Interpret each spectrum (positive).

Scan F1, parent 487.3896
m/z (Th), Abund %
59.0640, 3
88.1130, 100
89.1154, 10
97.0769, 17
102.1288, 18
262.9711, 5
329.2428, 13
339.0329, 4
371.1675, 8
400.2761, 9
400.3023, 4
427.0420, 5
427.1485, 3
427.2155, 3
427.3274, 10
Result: By mass alone: 102.1288 C6H16N+, 97.0769 C5H9N2+, 88.1130 C5H14N+. Ranked ion formulas (unconfirmed): C30H51N2O3+ (37% of fragment height). RT 13.4 min.

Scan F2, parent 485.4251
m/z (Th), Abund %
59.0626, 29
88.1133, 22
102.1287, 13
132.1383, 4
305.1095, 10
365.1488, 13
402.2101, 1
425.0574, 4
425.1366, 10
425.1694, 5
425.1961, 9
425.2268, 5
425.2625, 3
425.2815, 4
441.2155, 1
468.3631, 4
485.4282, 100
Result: By mass alone: 132.1383 C7H18NO+, 102.1287 C6H16N+. RT 13.5 min.

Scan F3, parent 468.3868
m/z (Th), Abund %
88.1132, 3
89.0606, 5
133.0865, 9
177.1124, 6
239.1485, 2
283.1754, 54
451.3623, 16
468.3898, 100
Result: [M+NH4]+ of C24H50O7; a weak lead is Hexaethylene glycol monododecyl ether, CCCCCCCCCCCCOCCOCCOCCOCCOCCOCCO or something close to it. Likely class: Organooxygen compounds. (p = 0.51). RT 13.6 min.
Chance of each structure for C24H50O7 [M+NH4]+: Hexaethylene glycol monododecyl ether, CCCCCCCCCCCCOCCOCCOCCOCCOCCOCCO (0.27); CCCCCCCCCCC(C)OCCOCCOCCOCCOCCOCCO (in silico) (0.04); CCCCCCCC(CCCC)OCCOCCOCCOCCOCCOCCO (0.03); other (0.66)
Fragment ions: 239.1485: C10H23O6+; 283.1754: C12H27O7+; 451.3623: C24H51O7+ (NH3 lost); 468.3898: C24H54NO7+ (precursor)

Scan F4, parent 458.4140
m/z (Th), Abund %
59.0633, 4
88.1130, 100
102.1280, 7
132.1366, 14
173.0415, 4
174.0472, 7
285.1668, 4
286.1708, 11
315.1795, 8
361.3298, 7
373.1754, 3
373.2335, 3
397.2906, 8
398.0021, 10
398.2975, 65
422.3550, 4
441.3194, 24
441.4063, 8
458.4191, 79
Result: By mass alone: 102.1280 C6H16N+, 88.1130 C5H14N+. RT 14.2 min.

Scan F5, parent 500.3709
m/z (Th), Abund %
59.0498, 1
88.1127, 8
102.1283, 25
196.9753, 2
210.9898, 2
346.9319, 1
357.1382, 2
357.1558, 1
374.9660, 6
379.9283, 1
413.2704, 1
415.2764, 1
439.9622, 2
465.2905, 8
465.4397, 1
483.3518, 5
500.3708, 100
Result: By mass alone: 102.1283 C6H16N+, 88.1127 C5H14N+. RT 14.4 min.

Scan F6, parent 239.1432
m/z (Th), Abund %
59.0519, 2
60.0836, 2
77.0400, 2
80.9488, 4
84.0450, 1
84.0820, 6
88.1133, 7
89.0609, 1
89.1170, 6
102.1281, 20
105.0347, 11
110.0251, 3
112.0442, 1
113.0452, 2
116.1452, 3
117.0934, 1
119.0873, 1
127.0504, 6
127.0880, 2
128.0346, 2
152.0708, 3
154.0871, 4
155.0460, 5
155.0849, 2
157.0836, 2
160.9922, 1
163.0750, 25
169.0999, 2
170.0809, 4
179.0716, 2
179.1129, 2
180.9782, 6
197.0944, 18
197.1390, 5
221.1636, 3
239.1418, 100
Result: By mass alone: 102.1281 C6H16N+. RT 14.9 min.

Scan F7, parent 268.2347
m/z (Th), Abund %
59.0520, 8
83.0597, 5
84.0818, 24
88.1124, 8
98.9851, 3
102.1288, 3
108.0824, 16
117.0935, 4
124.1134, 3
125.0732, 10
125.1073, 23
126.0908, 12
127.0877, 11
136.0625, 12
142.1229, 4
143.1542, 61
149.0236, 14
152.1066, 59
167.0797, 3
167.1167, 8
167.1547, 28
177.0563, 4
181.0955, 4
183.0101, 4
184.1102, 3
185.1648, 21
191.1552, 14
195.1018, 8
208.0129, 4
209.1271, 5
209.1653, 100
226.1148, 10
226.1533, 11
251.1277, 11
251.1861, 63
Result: By mass alone: 143.1542 C8H19N2+, 88.1124 C5H14N+. RT 15.1 min.

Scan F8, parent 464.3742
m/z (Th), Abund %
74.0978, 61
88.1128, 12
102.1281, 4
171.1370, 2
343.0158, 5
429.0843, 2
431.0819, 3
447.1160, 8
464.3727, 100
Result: By mass alone: 102.1281 C6H16N+, 88.1128 C5H14N+. RT 15.2 min.

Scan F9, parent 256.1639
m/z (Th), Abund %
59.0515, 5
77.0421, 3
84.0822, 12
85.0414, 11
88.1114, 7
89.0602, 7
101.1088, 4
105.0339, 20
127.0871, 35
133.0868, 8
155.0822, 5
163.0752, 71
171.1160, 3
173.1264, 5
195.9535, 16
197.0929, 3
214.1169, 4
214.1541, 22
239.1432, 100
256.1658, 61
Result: Precursor loses C2H2O to 214.1541. By mass alone: 133.0868 C6H13O3+, 89.0602 C4H9O2+. RT 15.3 min.

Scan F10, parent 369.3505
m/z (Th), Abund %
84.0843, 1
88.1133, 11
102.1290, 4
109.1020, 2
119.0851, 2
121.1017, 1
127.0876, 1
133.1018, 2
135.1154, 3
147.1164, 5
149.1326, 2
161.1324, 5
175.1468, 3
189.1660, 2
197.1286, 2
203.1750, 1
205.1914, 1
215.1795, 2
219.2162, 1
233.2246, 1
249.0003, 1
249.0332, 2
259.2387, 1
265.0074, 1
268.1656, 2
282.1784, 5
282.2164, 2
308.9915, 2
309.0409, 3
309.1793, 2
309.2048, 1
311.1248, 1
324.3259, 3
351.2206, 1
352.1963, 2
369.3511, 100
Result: Best ion formula, uncertain: C27H45+. A better scan would help confirm this. RT 15.5 min.

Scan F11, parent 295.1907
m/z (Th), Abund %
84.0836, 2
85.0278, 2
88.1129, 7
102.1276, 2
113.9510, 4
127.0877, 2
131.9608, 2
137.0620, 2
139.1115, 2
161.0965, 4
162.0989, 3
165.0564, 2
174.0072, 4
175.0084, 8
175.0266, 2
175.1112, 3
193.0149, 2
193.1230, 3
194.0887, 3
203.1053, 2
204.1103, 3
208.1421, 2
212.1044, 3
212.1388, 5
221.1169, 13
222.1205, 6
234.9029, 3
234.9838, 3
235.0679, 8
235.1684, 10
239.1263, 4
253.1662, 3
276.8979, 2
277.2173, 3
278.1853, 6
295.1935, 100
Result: By mass alone: 102.1276 C6H16N+, 88.1129 C5H14N+, 85.0278 C4H5O2+. RT 15.7 min.

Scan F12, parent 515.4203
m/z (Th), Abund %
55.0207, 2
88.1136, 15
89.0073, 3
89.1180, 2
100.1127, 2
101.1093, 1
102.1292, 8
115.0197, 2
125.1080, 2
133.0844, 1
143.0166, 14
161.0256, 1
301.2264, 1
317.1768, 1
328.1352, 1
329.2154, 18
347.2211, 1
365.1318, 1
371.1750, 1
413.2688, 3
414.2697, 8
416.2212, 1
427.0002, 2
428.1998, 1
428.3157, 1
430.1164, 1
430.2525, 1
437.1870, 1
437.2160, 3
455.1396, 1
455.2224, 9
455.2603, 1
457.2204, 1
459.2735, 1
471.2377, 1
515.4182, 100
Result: By mass alone: 125.1080 C7H13N2+, 100.1127 C6H14N+. RT 15.7 min.

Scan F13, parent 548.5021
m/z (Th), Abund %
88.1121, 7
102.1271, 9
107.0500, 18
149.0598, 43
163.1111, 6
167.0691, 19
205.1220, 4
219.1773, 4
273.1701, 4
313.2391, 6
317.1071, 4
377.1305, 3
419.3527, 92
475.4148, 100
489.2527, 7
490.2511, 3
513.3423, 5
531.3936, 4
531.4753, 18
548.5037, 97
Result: [M+NH4]+ of C35H62O3; probably Irganox 1076, CCCCCCCCCCCCCCCCCCOC(=O)CCc1cc(C(C)(C)C)c(O)c(C(C)(C)C)c1 or a near isomer. Likely class: Fatty Acyls. (p = 0.85). RT 15.9 min.
Chance of each structure for C35H62O3 [M+NH4]+: Irganox 1076, CCCCCCCCCCCCCCCCCCOC(=O)CCc1cc(C(C)(C)C)c(O)c(C(C)(C)C)c1 (0.38); octadecyl 3-(2,3-ditert-butyl-4-hydroxyphenyl)propanoate, CCCCCCCCCCCCCCCCCCOC(=O)CCc1ccc(O)c(C(C)(C)C)c1C(C)(C)C (0.03); other (0.59)
Fragment ions: 107.0500: C7H7O+; 149.0598: C9H9O2+; 205.1220: C13H17O2+; 419.3527: C27H47O3+; 475.4148: C31H55O3+ (C4H11N lost); 548.5037: C35H66NO3+ (precursor)

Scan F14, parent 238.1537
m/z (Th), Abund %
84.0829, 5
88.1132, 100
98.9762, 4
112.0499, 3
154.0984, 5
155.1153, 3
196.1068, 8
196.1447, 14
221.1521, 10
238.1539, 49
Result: Precursor loses C2H2O to 196.1447. By mass alone: 88.1132 C5H14N+. RT 16.7 min.

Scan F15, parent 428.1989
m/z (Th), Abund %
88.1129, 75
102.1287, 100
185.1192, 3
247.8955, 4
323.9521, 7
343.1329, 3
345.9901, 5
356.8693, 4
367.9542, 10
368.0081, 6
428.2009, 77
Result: By mass alone: 102.1287 C6H16N+, 88.1129 C5H14N+. Ranked ion formulas (unconfirmed): C24H31NO4P+ (51% of fragment height); C25H31ClNO3+ (51% of fragment height). RT 17.2 min.

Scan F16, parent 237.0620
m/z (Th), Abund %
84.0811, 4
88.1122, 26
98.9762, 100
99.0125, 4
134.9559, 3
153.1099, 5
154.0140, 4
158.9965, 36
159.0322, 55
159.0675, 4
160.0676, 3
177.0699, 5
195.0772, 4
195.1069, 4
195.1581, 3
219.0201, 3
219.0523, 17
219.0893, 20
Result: Reads as metal adduct ion. (p = 0.56). RT 17.8 min.

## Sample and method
Organism: Rattus norvegicus
Method: RP LC-QTOF
Sex: Female
Time: 106 week of age
Strain: low responder to training (LRT)
Treatment: untrained control
Material: plasma
Data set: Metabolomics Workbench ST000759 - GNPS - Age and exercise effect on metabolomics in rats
